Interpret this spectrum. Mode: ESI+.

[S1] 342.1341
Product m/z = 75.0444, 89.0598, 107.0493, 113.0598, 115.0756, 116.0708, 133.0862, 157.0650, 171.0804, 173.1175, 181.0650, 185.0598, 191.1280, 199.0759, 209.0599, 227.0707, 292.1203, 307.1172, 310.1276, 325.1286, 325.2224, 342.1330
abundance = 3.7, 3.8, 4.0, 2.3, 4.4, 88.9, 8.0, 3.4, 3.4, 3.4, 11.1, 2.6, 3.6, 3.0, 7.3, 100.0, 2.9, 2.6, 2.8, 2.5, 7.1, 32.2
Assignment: C19H20NO5+; most likely C19H19NO5 as [M+H]+. No structure assigned. Estimated probability 0.77. RT 4.4 min.
Peak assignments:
m/z 342.1330 C19H20NO5+ (precursor)
m/z 227.0707 C14H11O3+
m/z 209.0599 C14H9O2+
m/z 181.0650 C13H9O+
m/z 116.0708 C5H10NO2+
m/z 115.0756 C6H11O2+

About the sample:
Source given for the study: environmental samples
Instrument: Q Exactive
Study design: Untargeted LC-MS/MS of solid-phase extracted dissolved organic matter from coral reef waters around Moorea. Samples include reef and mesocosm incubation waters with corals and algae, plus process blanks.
Setting: coral reef, Moorea
Material: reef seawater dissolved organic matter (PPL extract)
Extract: solid-phase extraction (PPL)
Study: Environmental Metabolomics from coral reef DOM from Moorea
